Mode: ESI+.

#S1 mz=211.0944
**MAJOR [above 33% of base peak]** 149.060 [C9H9O2+ from *CCOC(=O)c1ccccc1]
**MODERATE [8-33%]** 211.091 105.033 [C7H5O+ benzoyl]
**MINOR [below 8%]** 193.115 183.148 169.059
Result: Likely 2-(2-Hydroxyethoxy)ethyl benzoate, O=C(OCCOCCO)c1ccccc1 (C11H14O4, [M+H]+). A better scan would help confirm this. It comes off at 877 s.
Ranked candidates for C11H14O4 [M+H]+: 2-(2-Hydroxyethoxy)ethyl benzoate, O=C(OCCOCCO)c1ccccc1, p=76%; something else, p=24%

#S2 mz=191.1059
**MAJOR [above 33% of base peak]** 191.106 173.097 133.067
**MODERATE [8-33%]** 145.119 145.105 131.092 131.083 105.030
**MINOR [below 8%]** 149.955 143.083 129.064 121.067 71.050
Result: Ion formula probably C12H15O2+. This ion alone may not settle the call. It comes off at 869 s.

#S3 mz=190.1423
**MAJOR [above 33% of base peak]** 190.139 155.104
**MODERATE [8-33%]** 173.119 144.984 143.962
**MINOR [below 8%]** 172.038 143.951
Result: Ion formula probably C9H20NO3+. A better scan would help confirm this. It comes off at 875 s.

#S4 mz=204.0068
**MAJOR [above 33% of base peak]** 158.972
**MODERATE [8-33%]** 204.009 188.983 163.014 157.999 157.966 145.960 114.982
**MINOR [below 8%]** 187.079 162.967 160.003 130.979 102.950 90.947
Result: Likely inorganic or metal-containing ion. It comes off at 878 s.

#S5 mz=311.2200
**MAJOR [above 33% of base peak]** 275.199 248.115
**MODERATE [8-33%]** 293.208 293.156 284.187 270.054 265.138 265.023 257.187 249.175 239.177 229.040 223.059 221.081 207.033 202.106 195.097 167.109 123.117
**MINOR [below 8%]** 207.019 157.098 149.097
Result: Ion formula probably C18H31O4+. A better scan would help confirm this. It comes off at 875 s.

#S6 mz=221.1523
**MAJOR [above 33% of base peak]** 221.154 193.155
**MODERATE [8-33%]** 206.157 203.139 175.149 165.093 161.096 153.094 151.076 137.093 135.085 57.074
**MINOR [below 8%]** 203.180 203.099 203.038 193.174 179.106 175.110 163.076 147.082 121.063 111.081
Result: C14H21O2+; most likely C14H20O2 as [M+H]+. No structure assigned. It comes off at 877 s.

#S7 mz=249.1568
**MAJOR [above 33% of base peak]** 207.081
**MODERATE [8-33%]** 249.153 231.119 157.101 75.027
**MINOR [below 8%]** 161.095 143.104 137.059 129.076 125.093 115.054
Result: Ion formula probably C12H22N2NaO2+. This ion alone may not settle the call. It comes off at 870 s.

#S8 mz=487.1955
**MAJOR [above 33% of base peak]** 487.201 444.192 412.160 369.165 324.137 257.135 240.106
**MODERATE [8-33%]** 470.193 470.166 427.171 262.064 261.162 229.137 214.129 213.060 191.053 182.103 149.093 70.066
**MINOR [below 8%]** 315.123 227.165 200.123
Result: Mass differences fit NH3 to 470.166, HNCO to 444.192. By mass alone: 70.066 C4H8N+. No confident formula. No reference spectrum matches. It comes off at 867 s.

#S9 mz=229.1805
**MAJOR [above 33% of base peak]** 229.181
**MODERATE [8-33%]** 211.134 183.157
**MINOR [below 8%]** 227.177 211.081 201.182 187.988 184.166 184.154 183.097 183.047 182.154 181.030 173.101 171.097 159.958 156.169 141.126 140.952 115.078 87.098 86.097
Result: No confident formula. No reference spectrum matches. It comes off at 870 s.

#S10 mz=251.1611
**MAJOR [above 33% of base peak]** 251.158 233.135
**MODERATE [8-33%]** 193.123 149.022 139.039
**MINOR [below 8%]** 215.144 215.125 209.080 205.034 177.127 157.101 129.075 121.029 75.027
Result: Ion formula probably C15H23O3+. A better scan would help confirm this. Much of the strong signal is not assigned to this ion. It comes off at 876 s.

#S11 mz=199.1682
**MAJOR [above 33% of base peak]** 199.168 [C12H23O2+ (precursor)] 111.117 [C8H15+ loss of C4H8O2]
**MODERATE [8-33%]** 171.083 141.102 111.040 69.072
**MINOR [below 8%]** 181.152 163.152 157.056 111.078 83.084 [C6H11+] 71.052
Result: C12H23O2+; most likely C12H22O2 as [M+H]+. No structure assigned. A better scan would help confirm this. It comes off at 883 s.
Ranked candidates: 1-Octen-3-yl butyrate, C=CC(CCCCC)OC(=O)CCC as [M+H]+, p=11%; CC(C)C(=O)OCC(C)(C)C(O)C(C)C as [M+H-H2O]+, p=3%; something else, p=86%

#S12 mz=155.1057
**MAJOR [above 33% of base peak]** 155.106 [C9H15O2+ (precursor)] 137.097 [C9H13O+ loss of H2O] 109.101 [C8H13+ loss of CH2O2] 67.058
**MODERATE [8-33%]** 127.030 109.111 98.983 93.073 83.085 [C6H11+ loss of C3H4O2] 81.069 [C6H9+ loss of C3H6O2]
**MINOR [below 8%]** 119.091 111.077 55.056 [C4H7+]
Result: C9H15O2+; most likely C9H14O2 as [M+H]+. No structure assigned. It comes off at 875 s.

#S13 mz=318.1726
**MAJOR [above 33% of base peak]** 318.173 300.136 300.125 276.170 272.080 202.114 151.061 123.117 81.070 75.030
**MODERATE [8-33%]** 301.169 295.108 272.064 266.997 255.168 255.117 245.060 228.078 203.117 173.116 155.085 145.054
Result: By mass alone: 123.117 C9H15+. No confident formula. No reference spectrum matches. It comes off at 884 s.

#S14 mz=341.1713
**MAJOR [above 33% of base peak]** 341.167 [C16H25N2O6+ (precursor)]
**MODERATE [8-33%]** 295.163 [C15H23N2O4+ loss of CH2O2] 182.079
**MINOR [below 8%]** 324.208 323.030 297.144 [C14H21N2O5+ loss of C2H4O] 295.054 267.173 210.078 203.120 202.103 197.077 [C5H13N2O6+] 193.075 [C13H9N2+] 184.099 182.103 [C6H16NO5+] 166.080 166.049 [C8H8NO3+] 151.105 140.071 [C7H10NO2+] 137.058 [C8H9O2+] 126.054 [C6H8NO2+] 123.114
Result: Composition C16H25N2O6+; not identified further. A better scan would help confirm this. It comes off at 876 s.

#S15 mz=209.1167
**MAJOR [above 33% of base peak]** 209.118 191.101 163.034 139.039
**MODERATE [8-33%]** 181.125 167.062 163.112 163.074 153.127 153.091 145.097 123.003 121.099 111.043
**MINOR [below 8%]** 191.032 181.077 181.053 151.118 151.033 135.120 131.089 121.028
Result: Ion formula probably C12H17O3+. It comes off at 868 s.

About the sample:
Instrument: TripleTOF 5600
Study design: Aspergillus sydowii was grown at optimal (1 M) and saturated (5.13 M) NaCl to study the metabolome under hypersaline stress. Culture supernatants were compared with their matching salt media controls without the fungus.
This injection: treatment: 5.13 M NaCl; method: TripleTOF 5600+ positive, Phenyl-Hexyl nanoLC; run type: medium control; material: culture medium
Study: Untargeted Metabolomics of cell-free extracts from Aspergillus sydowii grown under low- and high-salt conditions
